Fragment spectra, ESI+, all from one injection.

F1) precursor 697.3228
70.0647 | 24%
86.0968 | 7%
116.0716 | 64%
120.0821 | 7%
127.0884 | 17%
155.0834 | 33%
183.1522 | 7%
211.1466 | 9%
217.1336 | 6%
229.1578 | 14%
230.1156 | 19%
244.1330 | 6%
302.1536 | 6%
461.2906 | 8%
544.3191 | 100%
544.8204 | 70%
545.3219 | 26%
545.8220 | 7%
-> Small ions: 127.0884 C6H11N2O+, 120.0821 C8H10N+, 116.0716 C5H10NO2+, 86.0968 C5H12N+, 70.0647 C4H8N+. Often a marker: 70.0647 (proline immonium); isomers are possible. No formula scored well. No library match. Elutes at 7.1 min.

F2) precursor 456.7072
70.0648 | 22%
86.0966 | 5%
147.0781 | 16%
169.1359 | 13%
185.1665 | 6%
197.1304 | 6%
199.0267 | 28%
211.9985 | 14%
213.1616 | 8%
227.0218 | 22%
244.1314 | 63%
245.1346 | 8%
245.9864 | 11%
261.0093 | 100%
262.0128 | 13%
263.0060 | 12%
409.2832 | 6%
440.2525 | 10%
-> Small ions: 86.0966 C5H12N+, 70.0648 C4H8N+. Often a marker: 70.0648 (proline immonium); isomers are possible. No formula scored well. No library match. Elutes at 7.2 min.

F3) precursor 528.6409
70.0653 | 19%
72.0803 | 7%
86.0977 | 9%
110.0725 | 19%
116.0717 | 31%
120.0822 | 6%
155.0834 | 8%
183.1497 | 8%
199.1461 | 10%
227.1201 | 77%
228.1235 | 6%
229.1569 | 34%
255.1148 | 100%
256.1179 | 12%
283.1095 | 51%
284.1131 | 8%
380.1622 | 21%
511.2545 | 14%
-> Small ions: 120.0822 C8H10N+, 116.0717 C5H10NO2+, 86.0977 C5H12N+, 72.0803 C4H10N+, 70.0653 C4H8N+. Often a marker: 70.0653 (proline immonium); isomers are possible. No formula scored well. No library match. Elutes at 7.2 min.

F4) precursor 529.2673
70.0650 | 29% C4H8N+
86.0961 | 7% C5H12N+
110.0730 | 11%
116.0714 | 14% C5H10NO2+
120.0829 | 7%
127.0877 | 5% C6H11N2O+
130.0673 | 12%
183.1527 | 5%
227.1202 | 100% C14H15N2O+
228.1236 | 14%
229.1575 | 34%
255.1151 | 84% C15H15N2O2+
256.1190 | 13%
283.1101 | 70% C16H15N2O3+
284.1129 | 8%
380.1625 | 24% C21H22N3O4+
381.1654 | 6%
511.2579 | 8% C27H35N4O6+ (loss of H2O)
-> Best ion formula, uncertain: C27H37N4O7+. Another ion of the same compound would help confirm this. Elutes at 7.2 min.

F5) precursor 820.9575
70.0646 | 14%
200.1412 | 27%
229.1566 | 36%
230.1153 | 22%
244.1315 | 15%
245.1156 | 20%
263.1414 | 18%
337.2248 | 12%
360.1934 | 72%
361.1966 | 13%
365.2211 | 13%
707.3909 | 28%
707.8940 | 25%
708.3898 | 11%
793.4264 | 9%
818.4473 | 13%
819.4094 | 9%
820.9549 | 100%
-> Small ions: 70.0646 C4H8N+. Often a marker: 70.0646 (proline immonium); isomers are possible. No formula scored well. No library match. Elutes at 7.3 min.

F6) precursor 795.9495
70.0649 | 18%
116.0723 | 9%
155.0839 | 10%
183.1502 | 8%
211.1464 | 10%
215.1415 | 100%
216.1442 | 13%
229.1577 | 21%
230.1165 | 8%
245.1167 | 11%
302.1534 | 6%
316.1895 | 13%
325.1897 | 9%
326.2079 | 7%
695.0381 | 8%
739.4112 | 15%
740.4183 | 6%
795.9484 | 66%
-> Small ions: 116.0723 C5H10NO2+, 70.0649 C4H8N+. Often a marker: 70.0649 (proline immonium); isomers are possible. No formula scored well. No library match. Elutes at 7.4 min.

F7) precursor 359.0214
179.9959 | 6%
207.9903 | 9% C9H6NOS2+
208.9977 | 18% C9H7NOS2+•
210.0060 | 8% C9H8NOS2+
211.0138 | 40% C9H9NOS2+•
212.0199 | 9%
223.0140 | 82% C10H9NOS2+•
224.0177 | 11%
225.0098 | 4%
240.9719 | 20%
255.9943 | 100% C10H10NOS3+
256.9990 | 12%
257.9918 | 9%
283.9892 | 19% C11H10NO2S3+ (loss of C2H5NO2)
301.9979 | 7% C11H12NO3S3+ (loss of C2H3NO)
359.0204 | 68% precursor
-> C13H15N2O4S3+; most likely C13H14N2O4S3 as [M+H]+. No structure assigned. Likely class: Carboxylic acids and derivatives. Elutes at 7.4 min.

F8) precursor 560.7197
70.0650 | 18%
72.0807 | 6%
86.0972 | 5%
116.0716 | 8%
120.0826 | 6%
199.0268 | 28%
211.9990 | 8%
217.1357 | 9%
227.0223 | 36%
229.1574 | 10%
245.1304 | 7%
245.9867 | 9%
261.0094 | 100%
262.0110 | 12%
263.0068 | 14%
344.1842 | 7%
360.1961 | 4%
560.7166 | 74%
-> Small ions: 116.0716 C5H10NO2+, 86.0972 C5H12N+, 72.0807 C4H10N+, 70.0650 C4H8N+. Often a marker: 70.0650 (proline immonium); isomers are possible. No formula scored well. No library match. Elutes at 7.4 min.

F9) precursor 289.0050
123.0273 | 6% C7H7S+
124.0348 | 7%
138.0509 | 5%
171.0309 | 8% C8H11S2+
184.0027 | 8%
198.9892 | 4% C8H7O2S2+ (loss of C3H6OS)
199.0261 | 26% C9H11OS2+ (loss of C2H2O2S)
200.0295 | 3%
211.9978 | 31% C9H8O2S2+•
213.0039 | 11%
214.0115 | 5%
217.9901 | 3%
227.0215 | 14% C10H11O2S2+ (loss of CH2OS)
230.9620 | 12% C8H7O2S3+ (loss of C3H6O)
245.9855 | 17% C9H10O2S3+•
261.0087 | 100% C10H13O2S3+ (loss of CO)
262.0112 | 14%
263.0047 | 10%
-> C11H13O3S3+; most likely C11H12O3S3 as [M+H]+. No structure assigned. Elutes at 7.5 min.
Possible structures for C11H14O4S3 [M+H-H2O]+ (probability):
CSc1c(O)c(SC)c(SC)c(O)c1CC(=O)O: 0.11
not listed: 0.89

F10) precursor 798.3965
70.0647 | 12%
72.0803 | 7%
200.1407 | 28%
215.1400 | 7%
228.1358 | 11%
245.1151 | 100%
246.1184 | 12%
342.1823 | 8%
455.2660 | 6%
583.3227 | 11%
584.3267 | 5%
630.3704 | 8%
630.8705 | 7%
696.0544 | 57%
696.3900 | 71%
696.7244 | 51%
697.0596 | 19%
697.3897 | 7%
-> Small ions: 72.0803 C4H10N+, 70.0647 C4H8N+. No formula scored well. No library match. Elutes at 7.5 min.

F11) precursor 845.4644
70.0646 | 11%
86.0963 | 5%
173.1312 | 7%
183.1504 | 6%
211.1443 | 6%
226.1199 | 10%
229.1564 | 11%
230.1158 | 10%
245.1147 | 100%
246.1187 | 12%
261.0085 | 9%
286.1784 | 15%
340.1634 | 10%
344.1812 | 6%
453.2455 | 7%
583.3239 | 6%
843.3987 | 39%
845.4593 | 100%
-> Small ions: 86.0963 C5H12N+, 70.0646 C4H8N+. No formula scored well. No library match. Elutes at 7.7 min.

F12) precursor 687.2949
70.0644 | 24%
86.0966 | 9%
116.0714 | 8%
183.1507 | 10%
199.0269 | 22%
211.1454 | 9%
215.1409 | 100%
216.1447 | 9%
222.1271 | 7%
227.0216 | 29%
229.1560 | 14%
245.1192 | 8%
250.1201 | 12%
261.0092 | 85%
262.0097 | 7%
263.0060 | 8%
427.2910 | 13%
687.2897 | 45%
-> Small ions: 116.0714 C5H10NO2+, 86.0966 C5H12N+, 70.0644 C4H8N+. Often a marker: 70.0644 (proline immonium); isomers are possible. No formula scored well. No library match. Elutes at 7.7 min.

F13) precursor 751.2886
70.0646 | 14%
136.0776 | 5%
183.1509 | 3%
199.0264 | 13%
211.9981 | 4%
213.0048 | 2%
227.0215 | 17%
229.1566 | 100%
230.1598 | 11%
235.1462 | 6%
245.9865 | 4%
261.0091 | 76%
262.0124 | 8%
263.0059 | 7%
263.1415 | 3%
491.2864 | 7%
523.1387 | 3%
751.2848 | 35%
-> Small ions: 136.0776 C8H10NO+, 70.0646 C4H8N+. No formula scored well. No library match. Elutes at 7.9 min.

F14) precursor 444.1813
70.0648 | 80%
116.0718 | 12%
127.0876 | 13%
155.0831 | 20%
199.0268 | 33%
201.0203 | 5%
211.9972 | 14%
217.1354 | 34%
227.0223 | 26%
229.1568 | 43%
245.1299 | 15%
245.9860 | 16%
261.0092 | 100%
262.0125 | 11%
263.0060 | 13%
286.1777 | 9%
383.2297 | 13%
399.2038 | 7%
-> Small ions: 116.0718 C5H10NO2+, 70.0648 C4H8N+. Often a marker: 70.0648 (proline immonium); isomers are possible. No formula scored well. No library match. Elutes at 8.0 min.

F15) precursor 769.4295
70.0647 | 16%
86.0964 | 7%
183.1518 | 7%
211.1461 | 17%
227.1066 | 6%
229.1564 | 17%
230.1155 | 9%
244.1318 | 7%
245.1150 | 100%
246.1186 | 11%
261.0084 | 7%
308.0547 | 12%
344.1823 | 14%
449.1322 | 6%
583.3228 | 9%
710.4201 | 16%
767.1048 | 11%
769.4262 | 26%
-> Small ions: 86.0964 C5H12N+, 70.0647 C4H8N+. Often a marker: 70.0647 (proline immonium); isomers are possible. No formula scored well. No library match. Elutes at 8.1 min.

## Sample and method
Species: Burkholderia
Mass spectrometer: impact
Sample: extract: solid-phase extraction; medium: LB; time: 24 h; strain: Burkholderia cenocepacia J2315
Dataset: Burkholderia trimethoprim LB
